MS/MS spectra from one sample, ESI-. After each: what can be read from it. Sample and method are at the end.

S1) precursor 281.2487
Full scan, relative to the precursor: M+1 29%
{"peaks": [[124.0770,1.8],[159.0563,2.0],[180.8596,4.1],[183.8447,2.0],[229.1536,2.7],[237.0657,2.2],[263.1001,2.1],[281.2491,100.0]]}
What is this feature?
Tentative composition C18H33O2-. It comes off at 6.9 min. CE 40.

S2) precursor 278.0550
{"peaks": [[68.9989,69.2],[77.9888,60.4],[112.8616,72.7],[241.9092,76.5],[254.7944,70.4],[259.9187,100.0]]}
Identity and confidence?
Likely inorganic or metal-containing ion. Estimated probability 0.65. It comes off at 6.9 min. CE 40.

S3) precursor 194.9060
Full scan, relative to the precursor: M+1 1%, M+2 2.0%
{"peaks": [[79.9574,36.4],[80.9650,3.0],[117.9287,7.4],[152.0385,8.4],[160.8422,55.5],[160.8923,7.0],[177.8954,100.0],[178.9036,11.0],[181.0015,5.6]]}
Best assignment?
Likely inorganic or metal-containing ion. Estimated probability 0.80. It comes off at 6.9 min. CE 40.

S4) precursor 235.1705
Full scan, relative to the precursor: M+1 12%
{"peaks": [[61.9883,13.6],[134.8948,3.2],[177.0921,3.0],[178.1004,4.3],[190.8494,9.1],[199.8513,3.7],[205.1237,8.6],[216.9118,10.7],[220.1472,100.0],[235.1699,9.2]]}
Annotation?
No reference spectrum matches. Formula candidates: C15H23O2- 0.85. It comes off at 6.9 min. CE 40.

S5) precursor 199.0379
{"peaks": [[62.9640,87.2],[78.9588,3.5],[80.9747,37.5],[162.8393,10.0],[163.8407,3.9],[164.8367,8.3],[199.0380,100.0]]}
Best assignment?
Ion C5H12O6P-, likely [M-H]- of C5H13O6P; structure open. Estimated probability 0.72. The spectrum may be mixed. It comes off at 6.9 min. CE 40.
Structure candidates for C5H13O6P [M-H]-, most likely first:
- OCC(CO)(CO)COP(O)O 0.18
- [(2R,3S)-2,3,4-trihydroxypentyl] dihydrogen phosphite, CC(O)C(O)C(O)COP(O)O 0.06
- other 0.76
Fragment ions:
- 78.9588 O3P-
- 80.9747 H2O3P-
- 199.0380 C5H12O6P- precursor

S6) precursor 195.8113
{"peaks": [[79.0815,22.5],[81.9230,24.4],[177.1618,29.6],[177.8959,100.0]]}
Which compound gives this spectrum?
Likely inorganic or metal-containing ion. This scan alone may not settle the call. Estimated probability 0.78. It comes off at 6.9 min. CE 40.

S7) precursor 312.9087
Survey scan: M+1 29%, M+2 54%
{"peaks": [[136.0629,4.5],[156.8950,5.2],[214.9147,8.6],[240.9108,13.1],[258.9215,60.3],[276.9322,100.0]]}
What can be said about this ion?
Likely silver adduct ion: AgC8H4N3O2S-. Estimated probability 0.55. It comes off at 6.9 min. CE 40.

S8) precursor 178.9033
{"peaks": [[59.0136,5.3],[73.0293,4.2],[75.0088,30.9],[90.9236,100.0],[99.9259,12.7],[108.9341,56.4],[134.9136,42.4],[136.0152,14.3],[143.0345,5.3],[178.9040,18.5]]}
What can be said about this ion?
Likely inorganic or metal-containing ion. Estimated probability 0.80. The spectrum may be mixed. It comes off at 6.9 min. CE 40.

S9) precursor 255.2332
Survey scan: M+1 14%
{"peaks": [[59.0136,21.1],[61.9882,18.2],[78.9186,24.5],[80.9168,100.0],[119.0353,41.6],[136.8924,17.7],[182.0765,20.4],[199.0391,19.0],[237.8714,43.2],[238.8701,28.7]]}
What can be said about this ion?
Tentative composition C16H31O2-. Some main peaks are unassigned, so the spectrum may be mixed. It comes off at 6.9 min. CE 40.

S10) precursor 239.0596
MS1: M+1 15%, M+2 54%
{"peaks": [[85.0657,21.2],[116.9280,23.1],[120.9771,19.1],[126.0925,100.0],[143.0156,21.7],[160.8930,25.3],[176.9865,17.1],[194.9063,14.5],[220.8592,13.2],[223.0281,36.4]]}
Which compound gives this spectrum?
Tentative composition C11H12ClN2O2-. This ion alone may not settle the call. It comes off at 6.9 min. CE 40.

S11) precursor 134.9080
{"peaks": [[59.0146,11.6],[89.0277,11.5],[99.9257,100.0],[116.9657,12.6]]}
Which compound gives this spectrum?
Likely inorganic or metal-containing ion. Estimated probability 0.65. The spectrum may be mixed. It comes off at 6.9 min. CE 40.

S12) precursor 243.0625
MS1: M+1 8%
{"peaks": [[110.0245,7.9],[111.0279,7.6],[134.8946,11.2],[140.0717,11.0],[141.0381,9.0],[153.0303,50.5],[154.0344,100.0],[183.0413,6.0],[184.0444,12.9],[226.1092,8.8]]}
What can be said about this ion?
Ion formula C9H11N2O6-; adduct and structure open. It comes off at 6.9 min. CE 40.

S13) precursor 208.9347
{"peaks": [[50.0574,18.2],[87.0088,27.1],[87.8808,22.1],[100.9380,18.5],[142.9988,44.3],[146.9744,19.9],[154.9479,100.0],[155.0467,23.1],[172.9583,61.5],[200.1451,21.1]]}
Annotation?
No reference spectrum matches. No formula scored well. Neutral losses: HCl to 172.9583. It comes off at 6.9 min. CE 40.

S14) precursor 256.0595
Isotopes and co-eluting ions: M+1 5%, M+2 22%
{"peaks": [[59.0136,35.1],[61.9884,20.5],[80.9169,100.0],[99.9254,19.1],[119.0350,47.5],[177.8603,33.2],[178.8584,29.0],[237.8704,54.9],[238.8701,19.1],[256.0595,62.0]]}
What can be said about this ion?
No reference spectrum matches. No formula scored well. It comes off at 6.9 min. CE 40.

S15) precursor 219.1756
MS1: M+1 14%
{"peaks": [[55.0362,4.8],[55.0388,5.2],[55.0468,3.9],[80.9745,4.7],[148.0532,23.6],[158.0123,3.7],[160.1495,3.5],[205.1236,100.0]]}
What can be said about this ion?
Tentative composition C15H23O-. Some main peaks are unassigned, so the spectrum may be mixed. It comes off at 6.9 min. CE 40.

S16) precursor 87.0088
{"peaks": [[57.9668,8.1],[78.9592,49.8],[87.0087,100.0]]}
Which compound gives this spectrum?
Ion formula C3H3O3-; adduct and structure open. Possibly formed in the source. The spectrum may be mixed. It comes off at 6.9 min. CE 40.

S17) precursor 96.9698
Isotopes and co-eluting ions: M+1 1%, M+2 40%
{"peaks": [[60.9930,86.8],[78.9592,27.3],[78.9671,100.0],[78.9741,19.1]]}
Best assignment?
Tentative composition CH2ClO3-. Some main peaks are unassigned, so the spectrum may be mixed. It comes off at 6.9 min. CE 40.

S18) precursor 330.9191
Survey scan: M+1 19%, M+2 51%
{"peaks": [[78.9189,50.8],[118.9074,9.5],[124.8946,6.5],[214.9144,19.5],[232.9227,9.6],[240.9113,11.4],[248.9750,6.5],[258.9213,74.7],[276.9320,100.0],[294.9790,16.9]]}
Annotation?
Likely inorganic or metal-containing ion. Estimated probability 0.80. It comes off at 6.9 min. CE 40.

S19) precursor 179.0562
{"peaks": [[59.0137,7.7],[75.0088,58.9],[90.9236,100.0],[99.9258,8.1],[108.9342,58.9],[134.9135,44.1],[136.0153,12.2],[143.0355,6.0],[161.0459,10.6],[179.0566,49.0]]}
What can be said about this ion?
Ion formula C6H11O6-; adduct and structure open. The spectrum may be mixed. It comes off at 7.0 min. CE 40.

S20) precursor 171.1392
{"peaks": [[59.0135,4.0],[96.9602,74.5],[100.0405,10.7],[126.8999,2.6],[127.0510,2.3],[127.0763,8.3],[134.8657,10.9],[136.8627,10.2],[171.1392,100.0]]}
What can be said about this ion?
Ion C10H19O2-, likely [M-H]- of C10H20O2; structure open. The spectrum may be mixed. It comes off at 7.0 min. CE 40.

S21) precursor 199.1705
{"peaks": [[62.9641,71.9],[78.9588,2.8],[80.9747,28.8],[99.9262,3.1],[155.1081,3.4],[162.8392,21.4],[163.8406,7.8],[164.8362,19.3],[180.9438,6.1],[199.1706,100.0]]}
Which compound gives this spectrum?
Ion C12H23O2-, likely [M-H]- of C12H24O2; structure open. The spectrum may be mixed. It comes off at 7.0 min. CE 40.

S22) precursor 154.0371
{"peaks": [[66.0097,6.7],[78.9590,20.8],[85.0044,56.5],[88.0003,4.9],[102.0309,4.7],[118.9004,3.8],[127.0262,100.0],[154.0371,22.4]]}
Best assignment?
Ion C4H4N5O2-, likely [M-H]- of C4H5N5O2; structure open. This scan alone may not settle the call. Estimated probability 0.70. The spectrum may be mixed. It comes off at 7.0 min. CE 40.
Structure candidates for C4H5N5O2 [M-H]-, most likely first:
- 2,4-diamino-5-nitroso-1H-pyrimidin-6-one, Nc1nc(N)c(N=O)c(=O)[nH]1 0.10
- other 0.90
Fragment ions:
- 85.0044 C2HN2O2- (loss of C2H3N3)
- 154.0371 C4H4N5O2- precursor

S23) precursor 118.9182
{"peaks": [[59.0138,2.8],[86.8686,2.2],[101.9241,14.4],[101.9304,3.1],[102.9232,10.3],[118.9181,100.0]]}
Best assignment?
Likely inorganic or metal-containing ion. Estimated probability 0.80. The spectrum may be mixed. It comes off at 7.0 min. CE 40.

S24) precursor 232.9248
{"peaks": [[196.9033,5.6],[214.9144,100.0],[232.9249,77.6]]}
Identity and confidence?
Likely inorganic or metal-containing ion. This scan alone may not settle the call. Estimated probability 0.78. It comes off at 7.0 min. CE 40.

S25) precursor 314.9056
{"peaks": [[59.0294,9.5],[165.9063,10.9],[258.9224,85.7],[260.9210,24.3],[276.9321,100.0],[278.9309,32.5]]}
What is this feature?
Likely inorganic or metal-containing ion. Estimated probability 0.80. It comes off at 7.0 min. CE 40.

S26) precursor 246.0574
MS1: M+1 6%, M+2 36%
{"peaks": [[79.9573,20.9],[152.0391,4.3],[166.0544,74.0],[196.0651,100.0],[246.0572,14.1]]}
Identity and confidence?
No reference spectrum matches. Formula candidates: C7H17ClNO4S- 0.40; C6H17NO5PS- 0.12. It comes off at 7.0 min. CE 40.

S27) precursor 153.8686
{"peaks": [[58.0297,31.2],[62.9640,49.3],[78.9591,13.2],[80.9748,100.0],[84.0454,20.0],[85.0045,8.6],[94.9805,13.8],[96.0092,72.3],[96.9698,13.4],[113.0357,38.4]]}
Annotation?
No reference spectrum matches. No formula scored well. It comes off at 7.0 min. CE 40.

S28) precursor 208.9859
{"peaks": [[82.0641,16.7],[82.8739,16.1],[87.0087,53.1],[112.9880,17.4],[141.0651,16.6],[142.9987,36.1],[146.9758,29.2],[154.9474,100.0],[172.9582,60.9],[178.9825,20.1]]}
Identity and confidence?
Tentative composition C6H6ClO6-. This ion alone may not settle the call. Some main peaks are unassigned, so the spectrum may be mixed. The spectrum may be mixed. It comes off at 7.0 min. CE 40.

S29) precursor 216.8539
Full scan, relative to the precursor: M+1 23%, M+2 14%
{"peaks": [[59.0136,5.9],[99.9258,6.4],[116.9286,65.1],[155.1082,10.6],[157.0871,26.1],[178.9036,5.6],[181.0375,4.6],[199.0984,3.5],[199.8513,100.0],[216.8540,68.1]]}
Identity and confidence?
Likely inorganic or metal-containing ion. Estimated probability 0.80. It comes off at 7.0 min. CE 40.

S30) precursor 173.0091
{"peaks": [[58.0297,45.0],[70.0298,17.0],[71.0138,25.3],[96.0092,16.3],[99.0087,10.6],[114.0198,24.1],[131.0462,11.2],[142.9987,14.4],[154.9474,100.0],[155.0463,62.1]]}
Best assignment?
Ion C6H5O6-, likely [M-H]- of C6H6O6; structure open. Some main peaks are unassigned, so the spectrum may be mixed. The spectrum may be mixed. It comes off at 7.0 min. CE 40.

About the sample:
Mass spectrometer: Thermo Q Exactive HF-X Orbitrap
Method: negative ion data-dependent MS/MS
Run type: pooled QC
Run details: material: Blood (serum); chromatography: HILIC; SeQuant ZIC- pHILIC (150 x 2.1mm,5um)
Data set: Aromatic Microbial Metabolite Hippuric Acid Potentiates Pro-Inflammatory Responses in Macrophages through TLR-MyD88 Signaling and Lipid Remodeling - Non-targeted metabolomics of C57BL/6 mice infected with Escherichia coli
